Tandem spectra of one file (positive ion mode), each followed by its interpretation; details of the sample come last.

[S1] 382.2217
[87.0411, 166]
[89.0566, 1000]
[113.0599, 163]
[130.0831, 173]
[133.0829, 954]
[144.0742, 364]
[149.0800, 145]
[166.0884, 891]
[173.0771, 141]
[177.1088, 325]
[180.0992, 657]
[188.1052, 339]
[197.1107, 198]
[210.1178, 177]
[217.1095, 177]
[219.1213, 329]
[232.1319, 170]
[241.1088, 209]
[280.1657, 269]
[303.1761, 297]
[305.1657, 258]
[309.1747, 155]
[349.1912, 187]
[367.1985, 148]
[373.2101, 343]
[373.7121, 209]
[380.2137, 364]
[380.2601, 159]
Fragments with one fitting formula: 113.0599 C6H9O2+. Eluted at 165 s.

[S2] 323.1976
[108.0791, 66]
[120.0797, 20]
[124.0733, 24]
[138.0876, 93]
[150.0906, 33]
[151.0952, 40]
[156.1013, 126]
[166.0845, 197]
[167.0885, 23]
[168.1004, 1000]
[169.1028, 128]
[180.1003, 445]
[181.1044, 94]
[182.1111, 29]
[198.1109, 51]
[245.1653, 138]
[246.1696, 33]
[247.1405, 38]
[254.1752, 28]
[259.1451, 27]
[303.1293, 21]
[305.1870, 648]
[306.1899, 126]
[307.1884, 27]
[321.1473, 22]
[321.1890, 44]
Best ion formula, uncertain: C17H27N2O4+. Confidence 0.64. Eluted at 173 s.
Fragment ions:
- 108.0791 C7H10N+
- 151.0952 C6H15O4+ (loss of C11H12N2)
- 156.1013 C8H14NO2+ (loss of C9H13NO2)
- 166.0845 C9H12NO2+ (loss of C8H15NO2)
- 168.1004 C9H14NO2+ (loss of C8H13NO2)
- 180.1003 C10H14NO2+ (loss of C7H13NO2)
- 198.1109 C10H16NO3+ (loss of C7H11NO)
- 245.1653 C15H21N2O+ (loss of C2H6O3)

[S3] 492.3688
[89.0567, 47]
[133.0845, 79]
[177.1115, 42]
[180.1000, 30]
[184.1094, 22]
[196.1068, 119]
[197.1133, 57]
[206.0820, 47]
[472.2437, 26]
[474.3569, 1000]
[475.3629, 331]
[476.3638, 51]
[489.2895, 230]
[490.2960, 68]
Best ion formula, uncertain: C29H50NO5+. Confidence 0.82. Eluted at 178 s.
Fragment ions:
- 474.3569 C29H48NO4+ (loss of H2O)

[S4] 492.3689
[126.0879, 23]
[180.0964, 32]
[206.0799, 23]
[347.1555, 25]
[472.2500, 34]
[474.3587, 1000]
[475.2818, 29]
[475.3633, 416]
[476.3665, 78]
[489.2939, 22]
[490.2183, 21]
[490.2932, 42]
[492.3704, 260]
Likely formula C29H49NO5 ([M+H]+, ion C29H50NO5+). Likely class: Steroids and steroid derivatives. Confidence 0.87. Eluted at 180 s.
Fragment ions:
- 474.3587 C29H48NO4+ (loss of H2O)
- 492.3704 precursor

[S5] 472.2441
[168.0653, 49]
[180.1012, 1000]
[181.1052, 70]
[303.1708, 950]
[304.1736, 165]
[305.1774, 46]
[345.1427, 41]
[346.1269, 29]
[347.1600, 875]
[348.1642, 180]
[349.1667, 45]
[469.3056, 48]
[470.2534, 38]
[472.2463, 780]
Tentative formulas, best first: C25H34N3O6+ 0.09. Eluted at 181 s.

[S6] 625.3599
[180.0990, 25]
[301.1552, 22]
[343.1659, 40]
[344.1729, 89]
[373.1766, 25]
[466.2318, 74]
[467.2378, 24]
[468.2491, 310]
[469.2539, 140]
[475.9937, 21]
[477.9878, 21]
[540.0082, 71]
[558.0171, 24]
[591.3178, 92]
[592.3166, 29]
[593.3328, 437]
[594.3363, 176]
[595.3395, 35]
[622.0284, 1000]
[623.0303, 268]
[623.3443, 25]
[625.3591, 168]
Likely formula C34H48N4O7 ([M+H]+, ion C34H49N4O7+). Much of the strong signal is not assigned to this ion. Eluted at 183 s.

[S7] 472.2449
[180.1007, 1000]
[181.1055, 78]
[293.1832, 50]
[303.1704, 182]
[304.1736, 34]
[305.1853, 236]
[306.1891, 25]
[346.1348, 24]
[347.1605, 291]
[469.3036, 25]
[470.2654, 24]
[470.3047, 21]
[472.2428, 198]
Tentative formulas, best first: C25H34N3O6+ 0.10. Eluted at 183 s.

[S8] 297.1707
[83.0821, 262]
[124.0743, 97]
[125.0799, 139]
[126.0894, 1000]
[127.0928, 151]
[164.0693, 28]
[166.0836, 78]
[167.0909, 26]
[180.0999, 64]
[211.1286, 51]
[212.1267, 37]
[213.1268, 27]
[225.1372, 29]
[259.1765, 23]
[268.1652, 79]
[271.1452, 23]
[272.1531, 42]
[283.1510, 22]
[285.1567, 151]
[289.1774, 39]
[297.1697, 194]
Tentative formulas, best first: C17H21N4O+ 0.19. Eluted at 184 s.

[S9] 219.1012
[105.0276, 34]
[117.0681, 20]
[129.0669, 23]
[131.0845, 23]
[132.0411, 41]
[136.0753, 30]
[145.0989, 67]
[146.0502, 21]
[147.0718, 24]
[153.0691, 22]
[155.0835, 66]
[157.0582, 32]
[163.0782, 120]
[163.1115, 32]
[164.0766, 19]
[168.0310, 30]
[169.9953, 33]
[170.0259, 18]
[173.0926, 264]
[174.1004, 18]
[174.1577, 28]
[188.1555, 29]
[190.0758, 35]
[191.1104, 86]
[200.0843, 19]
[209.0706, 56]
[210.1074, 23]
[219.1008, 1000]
The ion is C13H15O3+. Eluted at 187 s.

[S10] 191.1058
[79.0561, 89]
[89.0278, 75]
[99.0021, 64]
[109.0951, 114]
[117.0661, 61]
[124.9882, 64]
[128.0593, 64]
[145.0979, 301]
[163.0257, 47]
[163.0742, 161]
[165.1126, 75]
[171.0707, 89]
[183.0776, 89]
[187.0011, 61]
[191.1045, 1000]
The ion is C12H15O2+. A better scan would help confirm this. Eluted at 187 s.

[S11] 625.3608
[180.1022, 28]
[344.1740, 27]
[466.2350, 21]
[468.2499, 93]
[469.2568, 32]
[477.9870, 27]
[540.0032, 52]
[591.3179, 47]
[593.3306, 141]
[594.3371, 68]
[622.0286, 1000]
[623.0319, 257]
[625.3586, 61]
The ion is C34H49N4O7+. A better scan would help confirm this. Much of the strong signal is not assigned to this ion. Eluted at 188 s.

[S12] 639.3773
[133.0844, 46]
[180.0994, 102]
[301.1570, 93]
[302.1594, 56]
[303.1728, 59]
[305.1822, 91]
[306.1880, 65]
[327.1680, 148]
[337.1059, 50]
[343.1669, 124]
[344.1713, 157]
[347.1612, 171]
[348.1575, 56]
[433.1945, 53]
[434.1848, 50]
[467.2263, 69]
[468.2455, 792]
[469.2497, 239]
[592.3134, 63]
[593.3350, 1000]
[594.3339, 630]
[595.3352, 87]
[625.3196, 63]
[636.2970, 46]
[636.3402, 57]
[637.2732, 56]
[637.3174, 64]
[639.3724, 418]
Likely formula C35H50N4O7 ([M+H]+, ion C35H51N4O7+). Confidence 0.87. Eluted at 188 s.
Fragment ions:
- 301.1570 C22H21O+
- 302.1594 C14H24NO6+
- 303.1728 C22H23O+
- 327.1680 C19H23N2O3+
- 343.1669 C24H23O2+
- 348.1575 C22H22NO3+
- 433.1945 C22H29N2O7+
- 467.2263 C25H31N4O5+ (loss of C10H20O2)
- 468.2455 C26H34N3O5+ (loss of C9H17NO2)
- 593.3350 C33H45N4O6+ (loss of C2H6O)
- 639.3724 precursor

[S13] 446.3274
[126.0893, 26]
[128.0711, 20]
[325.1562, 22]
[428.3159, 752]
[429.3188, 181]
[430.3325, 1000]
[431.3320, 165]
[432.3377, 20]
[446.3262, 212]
The ion is C27H44NO4+. Eluted at 189 s.

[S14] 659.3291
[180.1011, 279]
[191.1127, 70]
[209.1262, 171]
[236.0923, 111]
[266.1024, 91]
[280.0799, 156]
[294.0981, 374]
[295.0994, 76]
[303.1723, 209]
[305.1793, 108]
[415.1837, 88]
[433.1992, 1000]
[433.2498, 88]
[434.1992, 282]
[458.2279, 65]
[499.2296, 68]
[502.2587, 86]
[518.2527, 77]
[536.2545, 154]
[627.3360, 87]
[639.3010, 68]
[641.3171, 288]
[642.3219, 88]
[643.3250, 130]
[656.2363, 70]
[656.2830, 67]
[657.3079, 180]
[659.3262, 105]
Mass differences fit H2O to 641.3171. Tentative formulas, best first: C33H47N4O10+ 0.24. Eluted at 190 s.

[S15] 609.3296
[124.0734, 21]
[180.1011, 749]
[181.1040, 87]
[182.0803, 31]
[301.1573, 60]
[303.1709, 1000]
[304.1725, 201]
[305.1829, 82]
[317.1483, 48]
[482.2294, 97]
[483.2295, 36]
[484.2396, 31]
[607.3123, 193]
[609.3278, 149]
Likely formula C33H44N4O7 ([M+H]+, ion C33H45N4O7+). Likely class: Tetrapyrroles and derivatives. Confidence 0.84. Eluted at 191 s.
Fragment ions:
- 180.1011 C10H14NO2+
- 301.1573 C22H21O+
- 305.1829 C17H25N2O3+
- 317.1483 C17H21N2O4+
- 609.3278 precursor
Ranked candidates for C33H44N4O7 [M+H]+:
- CCC1=C(C)C(Cc2[nH]c(Cc3[nH]c(CC4NC(=O)C(C)=C4CCO)c(C)c3CCC(=O)O)c(CCC(=O)O)c2C)NC1=O (30%)
- CC=C1C(=O)NC(Cc2[nH]c(Cc3[nH]c(=CC4NC(=O)C(C)C4CC)c(=CO)c3CCC(=O)O)c(CCC(=O)O)c2C)C1C (4%)
- CCC1C(=O)NC(Cc2[nH]c(Cc3[nH]c(C=C4NC(=O)C(C)C4CC)c(C)c3CCC(=O)O)c(CCC(=O)O)c2C)C1=CO (4%)
- none of these (62%)

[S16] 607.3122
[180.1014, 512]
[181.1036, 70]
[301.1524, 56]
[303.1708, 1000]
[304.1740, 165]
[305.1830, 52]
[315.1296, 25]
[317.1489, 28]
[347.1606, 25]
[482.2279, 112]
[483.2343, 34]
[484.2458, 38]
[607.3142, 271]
Likely formula C33H42N4O7 ([M+H]+, ion C33H43N4O7+). Confidence 0.88. Eluted at 191 s.
Fragment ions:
- 180.1014 C10H14NO2+
- 301.1524 C17H21N2O3+
- 305.1830 C17H25N2O3+
- 607.3142 precursor

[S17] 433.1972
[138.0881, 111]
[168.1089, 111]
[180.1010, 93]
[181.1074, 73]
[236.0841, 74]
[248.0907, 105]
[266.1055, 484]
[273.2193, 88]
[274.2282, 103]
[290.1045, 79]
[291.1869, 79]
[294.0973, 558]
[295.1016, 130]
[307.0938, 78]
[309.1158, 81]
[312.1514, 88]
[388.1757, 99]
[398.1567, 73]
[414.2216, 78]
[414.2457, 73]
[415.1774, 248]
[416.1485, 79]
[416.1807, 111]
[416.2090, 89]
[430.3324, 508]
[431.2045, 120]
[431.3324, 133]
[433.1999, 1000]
Mass differences fit H2O + NH3 to 398.1567, CH3NO to 388.1757. Eluted at 192 s.

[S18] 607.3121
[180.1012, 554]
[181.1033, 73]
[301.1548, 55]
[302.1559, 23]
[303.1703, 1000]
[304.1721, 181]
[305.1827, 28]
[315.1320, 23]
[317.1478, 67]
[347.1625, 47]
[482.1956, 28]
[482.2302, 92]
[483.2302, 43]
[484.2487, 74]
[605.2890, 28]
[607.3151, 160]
Likely formula C33H42N4O7 ([M+H]+, ion C33H43N4O7+). Likely class: Tetrapyrroles and derivatives. Confidence 0.85. Eluted at 192 s.
Fragment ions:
- 180.1012 C10H14NO2+
- 301.1548 C17H21N2O3+
- 303.1703 C17H23N2O3+
- 317.1478 C17H21N2O4+
- 347.1625 C23H23O3+
- 482.2302 C31H32NO4+ (loss of C2H11N3O3)
- 484.2487 C31H34NO4+ (loss of C2H9N3O3)
- 607.3151 precursor

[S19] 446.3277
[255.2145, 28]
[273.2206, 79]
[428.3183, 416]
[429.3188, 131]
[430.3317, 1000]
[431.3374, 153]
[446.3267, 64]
Best ion formula, uncertain: C27H44NO4+. A better scan would help confirm this. Eluted at 192 s.

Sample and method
Source: Homo sapiens
Acquired on: maXis
Sample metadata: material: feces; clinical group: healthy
Study: DrugMetabolism
Keywords: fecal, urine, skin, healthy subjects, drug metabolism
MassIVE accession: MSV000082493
